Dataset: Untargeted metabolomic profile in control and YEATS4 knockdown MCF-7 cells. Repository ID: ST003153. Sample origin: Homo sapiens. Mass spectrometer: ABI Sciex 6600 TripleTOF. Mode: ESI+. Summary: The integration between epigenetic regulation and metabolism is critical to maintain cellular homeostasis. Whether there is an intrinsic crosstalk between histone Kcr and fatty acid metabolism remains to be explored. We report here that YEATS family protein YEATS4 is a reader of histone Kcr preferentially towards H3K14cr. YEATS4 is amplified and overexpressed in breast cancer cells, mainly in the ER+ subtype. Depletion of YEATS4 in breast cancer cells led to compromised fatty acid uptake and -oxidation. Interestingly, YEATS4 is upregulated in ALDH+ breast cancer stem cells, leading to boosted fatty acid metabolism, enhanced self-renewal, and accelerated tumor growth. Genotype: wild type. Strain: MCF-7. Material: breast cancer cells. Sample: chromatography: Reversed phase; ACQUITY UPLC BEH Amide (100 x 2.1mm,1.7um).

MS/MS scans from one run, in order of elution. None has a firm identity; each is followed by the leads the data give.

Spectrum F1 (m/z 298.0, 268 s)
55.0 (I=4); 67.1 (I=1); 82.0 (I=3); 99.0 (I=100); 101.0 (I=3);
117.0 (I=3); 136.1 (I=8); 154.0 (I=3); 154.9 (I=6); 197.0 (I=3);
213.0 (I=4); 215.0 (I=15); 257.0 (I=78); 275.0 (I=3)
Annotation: Likely inorganic or metal-containing ion.

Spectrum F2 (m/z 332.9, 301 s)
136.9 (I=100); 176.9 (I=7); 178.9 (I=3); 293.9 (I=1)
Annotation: Likely inorganic or metal-containing ion. A better scan would help confirm this.

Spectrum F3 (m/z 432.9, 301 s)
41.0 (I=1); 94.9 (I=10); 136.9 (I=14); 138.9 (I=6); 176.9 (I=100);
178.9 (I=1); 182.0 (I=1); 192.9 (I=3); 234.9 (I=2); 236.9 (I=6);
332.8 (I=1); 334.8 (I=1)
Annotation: Likely inorganic or metal-containing ion.

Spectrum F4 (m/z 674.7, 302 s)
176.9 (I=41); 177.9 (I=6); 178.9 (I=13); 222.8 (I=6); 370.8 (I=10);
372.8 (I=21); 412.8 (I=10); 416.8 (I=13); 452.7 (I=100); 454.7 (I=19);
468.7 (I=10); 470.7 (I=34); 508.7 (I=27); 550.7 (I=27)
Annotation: Likely inorganic or metal-containing ion. A better scan would help confirm this.

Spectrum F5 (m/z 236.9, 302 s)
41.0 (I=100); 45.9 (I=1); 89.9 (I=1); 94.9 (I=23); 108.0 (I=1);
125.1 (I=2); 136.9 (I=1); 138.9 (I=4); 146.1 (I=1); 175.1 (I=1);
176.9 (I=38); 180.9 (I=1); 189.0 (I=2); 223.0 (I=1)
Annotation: Likely inorganic or metal-containing ion.

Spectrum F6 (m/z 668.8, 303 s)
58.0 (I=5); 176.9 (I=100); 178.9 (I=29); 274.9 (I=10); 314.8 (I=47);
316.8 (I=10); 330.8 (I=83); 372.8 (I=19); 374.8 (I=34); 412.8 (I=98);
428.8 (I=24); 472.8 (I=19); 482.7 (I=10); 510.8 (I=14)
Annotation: Likely inorganic or metal-containing ion. A better scan would help confirm this.

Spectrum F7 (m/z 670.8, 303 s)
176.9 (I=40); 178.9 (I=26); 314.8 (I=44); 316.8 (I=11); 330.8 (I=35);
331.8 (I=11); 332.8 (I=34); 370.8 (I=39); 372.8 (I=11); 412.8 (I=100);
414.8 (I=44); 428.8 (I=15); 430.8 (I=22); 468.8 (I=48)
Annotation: Likely inorganic or metal-containing ion. A better scan would help confirm this.

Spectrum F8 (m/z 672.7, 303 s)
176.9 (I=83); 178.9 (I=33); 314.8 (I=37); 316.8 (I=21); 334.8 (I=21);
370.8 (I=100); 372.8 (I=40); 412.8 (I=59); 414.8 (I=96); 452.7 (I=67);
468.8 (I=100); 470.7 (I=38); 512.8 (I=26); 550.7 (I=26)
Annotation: Likely inorganic or metal-containing ion.

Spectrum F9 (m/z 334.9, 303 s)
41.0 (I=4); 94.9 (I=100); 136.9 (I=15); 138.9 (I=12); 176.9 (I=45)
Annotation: Likely inorganic or metal-containing ion.

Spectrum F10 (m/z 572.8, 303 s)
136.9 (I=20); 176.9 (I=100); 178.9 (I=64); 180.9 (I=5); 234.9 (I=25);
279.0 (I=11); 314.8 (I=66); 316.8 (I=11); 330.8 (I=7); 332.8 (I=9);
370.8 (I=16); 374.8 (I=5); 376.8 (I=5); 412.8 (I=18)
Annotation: Likely inorganic or metal-containing ion.

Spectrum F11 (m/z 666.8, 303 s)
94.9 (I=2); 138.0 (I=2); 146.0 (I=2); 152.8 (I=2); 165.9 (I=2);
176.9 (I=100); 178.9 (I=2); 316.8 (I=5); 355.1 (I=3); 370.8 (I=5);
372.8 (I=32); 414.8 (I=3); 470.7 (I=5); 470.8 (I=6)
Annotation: Likely inorganic or metal-containing ion. A better scan would help confirm this.

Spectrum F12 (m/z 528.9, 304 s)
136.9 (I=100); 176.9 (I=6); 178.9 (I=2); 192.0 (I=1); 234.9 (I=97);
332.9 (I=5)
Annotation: Likely inorganic or metal-containing ion.

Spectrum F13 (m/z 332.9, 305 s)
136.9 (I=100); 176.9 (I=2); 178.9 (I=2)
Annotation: Likely inorganic or metal-containing ion. A better scan would help confirm this.

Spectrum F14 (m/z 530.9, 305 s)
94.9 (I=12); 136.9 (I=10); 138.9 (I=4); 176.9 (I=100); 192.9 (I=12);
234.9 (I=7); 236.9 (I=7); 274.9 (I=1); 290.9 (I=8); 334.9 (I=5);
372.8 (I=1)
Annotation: Likely inorganic or metal-containing ion.

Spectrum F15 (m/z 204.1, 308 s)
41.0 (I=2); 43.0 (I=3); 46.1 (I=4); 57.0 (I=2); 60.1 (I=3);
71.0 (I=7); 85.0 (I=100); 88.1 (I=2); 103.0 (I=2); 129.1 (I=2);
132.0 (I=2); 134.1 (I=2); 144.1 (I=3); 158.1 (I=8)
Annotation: Tentative composition C8H18N3O3+. This spectrum alone may not be enough to confirm it.

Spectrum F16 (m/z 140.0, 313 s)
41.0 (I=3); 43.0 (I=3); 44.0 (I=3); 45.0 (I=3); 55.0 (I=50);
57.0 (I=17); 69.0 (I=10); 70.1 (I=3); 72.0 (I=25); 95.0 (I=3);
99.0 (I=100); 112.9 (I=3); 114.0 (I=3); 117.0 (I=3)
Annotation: Likely inorganic or metal-containing ion.

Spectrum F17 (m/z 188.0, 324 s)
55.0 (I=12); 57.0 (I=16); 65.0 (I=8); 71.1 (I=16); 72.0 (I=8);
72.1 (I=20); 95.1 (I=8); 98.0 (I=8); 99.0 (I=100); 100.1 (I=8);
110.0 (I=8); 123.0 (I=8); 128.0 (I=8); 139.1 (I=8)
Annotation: Likely inorganic or metal-containing ion. A better scan would help confirm this.

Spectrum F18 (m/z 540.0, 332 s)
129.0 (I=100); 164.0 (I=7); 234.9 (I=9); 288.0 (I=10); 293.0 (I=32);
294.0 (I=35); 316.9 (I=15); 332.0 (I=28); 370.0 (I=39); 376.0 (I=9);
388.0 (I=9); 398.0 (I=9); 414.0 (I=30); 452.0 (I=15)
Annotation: Likely inorganic or metal-containing ion. A better scan would help confirm this.

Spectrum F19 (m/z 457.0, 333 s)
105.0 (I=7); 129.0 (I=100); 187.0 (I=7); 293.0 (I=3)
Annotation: Likely inorganic or metal-containing ion.

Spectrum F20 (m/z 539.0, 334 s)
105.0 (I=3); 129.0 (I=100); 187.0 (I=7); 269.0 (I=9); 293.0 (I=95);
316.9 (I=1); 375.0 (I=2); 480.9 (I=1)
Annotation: Likely inorganic or metal-containing ion.

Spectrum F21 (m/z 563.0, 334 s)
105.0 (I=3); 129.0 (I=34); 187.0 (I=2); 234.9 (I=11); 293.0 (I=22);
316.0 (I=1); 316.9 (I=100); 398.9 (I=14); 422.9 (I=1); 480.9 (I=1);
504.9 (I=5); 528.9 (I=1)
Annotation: Likely inorganic or metal-containing ion.

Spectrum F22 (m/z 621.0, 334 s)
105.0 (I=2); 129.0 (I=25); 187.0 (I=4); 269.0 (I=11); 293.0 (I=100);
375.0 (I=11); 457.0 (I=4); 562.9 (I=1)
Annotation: Likely inorganic or metal-containing ion.

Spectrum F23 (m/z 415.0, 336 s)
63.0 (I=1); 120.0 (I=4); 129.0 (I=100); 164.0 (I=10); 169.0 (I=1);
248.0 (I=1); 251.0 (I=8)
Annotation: Likely inorganic or metal-containing ion.

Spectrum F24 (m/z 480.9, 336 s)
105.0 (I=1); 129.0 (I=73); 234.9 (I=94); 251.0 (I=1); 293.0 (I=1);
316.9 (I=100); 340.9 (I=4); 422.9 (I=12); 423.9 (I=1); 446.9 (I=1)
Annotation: Likely inorganic or metal-containing ion.

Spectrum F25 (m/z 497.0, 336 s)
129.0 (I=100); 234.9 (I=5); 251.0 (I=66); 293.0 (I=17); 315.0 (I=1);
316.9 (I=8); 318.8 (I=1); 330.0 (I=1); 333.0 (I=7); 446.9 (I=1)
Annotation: Likely inorganic or metal-containing ion.

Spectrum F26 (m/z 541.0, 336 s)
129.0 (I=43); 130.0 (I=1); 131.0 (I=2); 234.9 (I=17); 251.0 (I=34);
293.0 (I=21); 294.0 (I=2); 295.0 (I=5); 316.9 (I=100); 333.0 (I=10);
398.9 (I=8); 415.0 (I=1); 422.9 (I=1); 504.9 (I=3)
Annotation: Likely inorganic or metal-containing ion.

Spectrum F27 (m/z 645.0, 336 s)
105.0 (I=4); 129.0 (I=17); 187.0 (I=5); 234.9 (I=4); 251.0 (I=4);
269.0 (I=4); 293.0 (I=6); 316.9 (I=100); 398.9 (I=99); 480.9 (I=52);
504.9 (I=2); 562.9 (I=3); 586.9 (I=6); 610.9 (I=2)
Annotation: Likely inorganic or metal-containing ion.

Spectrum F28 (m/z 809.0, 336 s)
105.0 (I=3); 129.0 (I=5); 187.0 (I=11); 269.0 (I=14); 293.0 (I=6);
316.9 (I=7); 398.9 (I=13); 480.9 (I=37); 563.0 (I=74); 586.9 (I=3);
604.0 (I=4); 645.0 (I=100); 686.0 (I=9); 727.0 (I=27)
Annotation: Likely salt cluster ion: C16H26O22SNa9+.

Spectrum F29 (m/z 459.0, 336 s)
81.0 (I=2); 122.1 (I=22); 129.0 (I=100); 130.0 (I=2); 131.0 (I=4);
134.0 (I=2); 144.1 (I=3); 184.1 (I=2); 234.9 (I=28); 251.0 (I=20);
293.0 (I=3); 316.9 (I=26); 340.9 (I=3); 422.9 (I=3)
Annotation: Likely inorganic or metal-containing ion.
